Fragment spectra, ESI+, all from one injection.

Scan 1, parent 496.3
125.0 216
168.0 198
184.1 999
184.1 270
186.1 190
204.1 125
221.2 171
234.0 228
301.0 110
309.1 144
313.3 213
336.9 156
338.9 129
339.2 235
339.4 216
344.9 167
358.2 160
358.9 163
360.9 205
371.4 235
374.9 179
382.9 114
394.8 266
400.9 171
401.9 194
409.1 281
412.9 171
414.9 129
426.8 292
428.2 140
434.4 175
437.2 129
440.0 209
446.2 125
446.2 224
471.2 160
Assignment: Best ion formula, uncertain: C24H51NO7P+. This scan alone may not settle the call. Observed at 373 s.

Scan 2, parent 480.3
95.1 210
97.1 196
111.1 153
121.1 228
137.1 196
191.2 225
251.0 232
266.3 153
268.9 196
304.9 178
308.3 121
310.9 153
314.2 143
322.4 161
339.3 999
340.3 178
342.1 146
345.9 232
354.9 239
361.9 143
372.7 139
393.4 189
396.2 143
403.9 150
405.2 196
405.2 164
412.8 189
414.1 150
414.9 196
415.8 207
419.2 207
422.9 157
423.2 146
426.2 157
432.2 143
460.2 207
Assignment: The ion is C23H47NO7P+. This scan alone may not settle the call. Observed at 375 s.

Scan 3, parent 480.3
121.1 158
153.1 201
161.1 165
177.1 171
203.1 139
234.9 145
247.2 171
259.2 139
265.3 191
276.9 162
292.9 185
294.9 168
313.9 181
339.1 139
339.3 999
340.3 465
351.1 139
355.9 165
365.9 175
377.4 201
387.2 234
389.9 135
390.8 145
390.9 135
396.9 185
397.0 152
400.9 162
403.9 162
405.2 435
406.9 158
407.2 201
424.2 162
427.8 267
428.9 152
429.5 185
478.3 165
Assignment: Best ion formula, uncertain: C23H47NO7P+. This scan alone may not settle the call. Observed at 375 s.

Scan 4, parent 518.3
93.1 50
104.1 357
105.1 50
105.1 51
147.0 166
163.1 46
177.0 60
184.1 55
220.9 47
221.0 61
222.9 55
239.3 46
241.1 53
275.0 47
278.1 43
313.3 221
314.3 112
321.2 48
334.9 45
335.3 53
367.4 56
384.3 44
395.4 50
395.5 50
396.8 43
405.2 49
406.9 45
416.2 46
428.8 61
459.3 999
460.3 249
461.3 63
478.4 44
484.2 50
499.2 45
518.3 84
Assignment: Probably LPC 16:0, C24H50NO7P, as [M+Na]+. (p = 0.77). Observed at 377 s.

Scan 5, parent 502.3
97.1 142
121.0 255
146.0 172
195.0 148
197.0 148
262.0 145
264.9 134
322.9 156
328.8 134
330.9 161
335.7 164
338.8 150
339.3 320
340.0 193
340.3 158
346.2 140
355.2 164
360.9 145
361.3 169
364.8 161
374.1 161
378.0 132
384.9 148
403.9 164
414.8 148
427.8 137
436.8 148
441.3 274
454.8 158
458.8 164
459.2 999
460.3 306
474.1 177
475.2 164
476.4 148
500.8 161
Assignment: Best ion formula, uncertain: C23H46NNaO7P+. This scan alone may not settle the call. Observed at 380 s.

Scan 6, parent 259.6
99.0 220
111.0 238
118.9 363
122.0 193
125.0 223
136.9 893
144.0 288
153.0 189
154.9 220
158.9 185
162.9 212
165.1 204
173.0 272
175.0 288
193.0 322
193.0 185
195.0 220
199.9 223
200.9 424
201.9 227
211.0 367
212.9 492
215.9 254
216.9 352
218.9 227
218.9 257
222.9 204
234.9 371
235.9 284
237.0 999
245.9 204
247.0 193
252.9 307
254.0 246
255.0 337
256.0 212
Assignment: Reads as inorganic or metal-containing ion. (p = 0.65). Observed at 380 s.

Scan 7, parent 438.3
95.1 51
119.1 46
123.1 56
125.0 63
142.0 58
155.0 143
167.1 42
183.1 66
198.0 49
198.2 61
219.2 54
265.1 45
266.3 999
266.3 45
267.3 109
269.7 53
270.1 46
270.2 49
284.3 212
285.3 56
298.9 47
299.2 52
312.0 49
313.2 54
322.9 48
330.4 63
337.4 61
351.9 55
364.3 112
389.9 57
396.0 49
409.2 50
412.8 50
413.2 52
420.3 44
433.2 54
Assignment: A weak lead: LPE O-16:1, C21H44NO6P, [M+H]+. (p = 0.57). Observed at 381 s.

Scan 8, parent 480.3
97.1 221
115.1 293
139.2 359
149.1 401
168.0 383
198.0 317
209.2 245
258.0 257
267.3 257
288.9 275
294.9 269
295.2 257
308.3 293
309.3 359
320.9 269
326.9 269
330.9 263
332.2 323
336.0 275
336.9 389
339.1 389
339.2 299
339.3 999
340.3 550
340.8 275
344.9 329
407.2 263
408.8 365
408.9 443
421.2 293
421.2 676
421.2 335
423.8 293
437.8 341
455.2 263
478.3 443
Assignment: The ion is C23H47NO7P+. This scan alone may not settle the call. Observed at 381 s.

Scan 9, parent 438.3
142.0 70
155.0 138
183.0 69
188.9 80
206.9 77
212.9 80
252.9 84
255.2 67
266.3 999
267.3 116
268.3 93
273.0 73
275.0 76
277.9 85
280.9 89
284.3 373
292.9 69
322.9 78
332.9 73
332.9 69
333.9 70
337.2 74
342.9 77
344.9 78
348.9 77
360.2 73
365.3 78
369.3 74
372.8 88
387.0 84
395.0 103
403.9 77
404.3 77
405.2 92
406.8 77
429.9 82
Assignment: A weak lead: LPE O-16:1, C21H44NO6P, [M+H]+. This scan alone may not settle the call. (p = 0.53). Observed at 382 s.

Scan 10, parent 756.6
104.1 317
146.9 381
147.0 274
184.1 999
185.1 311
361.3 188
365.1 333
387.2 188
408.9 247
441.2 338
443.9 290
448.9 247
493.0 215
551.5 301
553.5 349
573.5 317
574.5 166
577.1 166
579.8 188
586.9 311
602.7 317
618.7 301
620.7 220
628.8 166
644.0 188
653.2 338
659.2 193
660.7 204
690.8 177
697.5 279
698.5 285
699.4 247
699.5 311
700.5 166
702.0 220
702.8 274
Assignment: Best ion formula, uncertain: C42H79NO8P+. Observed at 386 s.

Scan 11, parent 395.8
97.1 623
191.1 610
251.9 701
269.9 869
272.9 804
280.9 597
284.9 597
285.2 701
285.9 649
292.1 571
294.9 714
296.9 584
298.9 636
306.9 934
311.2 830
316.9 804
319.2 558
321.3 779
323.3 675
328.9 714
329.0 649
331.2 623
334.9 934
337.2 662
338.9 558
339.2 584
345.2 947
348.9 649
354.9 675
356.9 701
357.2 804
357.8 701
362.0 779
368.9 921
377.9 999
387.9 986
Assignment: Reads as inorganic or metal-containing ion. (p = 0.65). Observed at 394 s.

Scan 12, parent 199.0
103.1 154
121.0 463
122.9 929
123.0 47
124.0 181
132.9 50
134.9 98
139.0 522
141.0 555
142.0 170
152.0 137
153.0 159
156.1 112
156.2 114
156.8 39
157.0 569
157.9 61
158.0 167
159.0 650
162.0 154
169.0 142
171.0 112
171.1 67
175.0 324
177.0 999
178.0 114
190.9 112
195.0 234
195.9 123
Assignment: Reads as inorganic or metal-containing ion. (p = 0.80). Observed at 398 s.

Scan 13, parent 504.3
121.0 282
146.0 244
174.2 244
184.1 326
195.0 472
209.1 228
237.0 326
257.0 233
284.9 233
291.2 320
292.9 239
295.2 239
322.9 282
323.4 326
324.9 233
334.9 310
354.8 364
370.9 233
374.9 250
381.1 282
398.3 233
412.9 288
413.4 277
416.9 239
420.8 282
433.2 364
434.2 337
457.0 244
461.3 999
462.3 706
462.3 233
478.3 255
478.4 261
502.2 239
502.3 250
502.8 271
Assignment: Best ion formula, uncertain: C23H48NNaO7P+. This scan alone may not settle the call. Observed at 406 s.

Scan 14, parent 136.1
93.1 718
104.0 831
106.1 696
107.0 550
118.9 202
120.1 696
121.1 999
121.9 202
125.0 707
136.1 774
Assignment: Best ion formula, uncertain: C9H14N+. Observed at 413 s.

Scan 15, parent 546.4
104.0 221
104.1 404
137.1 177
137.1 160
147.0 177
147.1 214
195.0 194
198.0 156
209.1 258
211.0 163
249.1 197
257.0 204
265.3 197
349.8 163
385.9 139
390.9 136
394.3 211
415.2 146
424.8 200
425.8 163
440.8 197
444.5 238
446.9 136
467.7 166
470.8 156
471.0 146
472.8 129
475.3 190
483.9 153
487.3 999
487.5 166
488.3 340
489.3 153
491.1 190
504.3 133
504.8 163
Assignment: Best ion formula, uncertain: C26H54NNaO7P+. This scan alone may not settle the call. Observed at 415 s.

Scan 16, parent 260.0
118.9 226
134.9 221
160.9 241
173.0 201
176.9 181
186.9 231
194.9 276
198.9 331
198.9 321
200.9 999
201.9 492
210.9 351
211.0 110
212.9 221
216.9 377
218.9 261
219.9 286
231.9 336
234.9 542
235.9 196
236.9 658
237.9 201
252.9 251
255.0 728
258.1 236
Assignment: Reads as inorganic or metal-containing ion. (p = 0.65). Observed at 415 s.

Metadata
Sample origin: Homo sapiens
Instrument: maXis
Method: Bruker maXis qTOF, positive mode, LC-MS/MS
Extract: ethyl acetate then methanol
Material: sputum
Clinical group: cystic fibrosis
Project: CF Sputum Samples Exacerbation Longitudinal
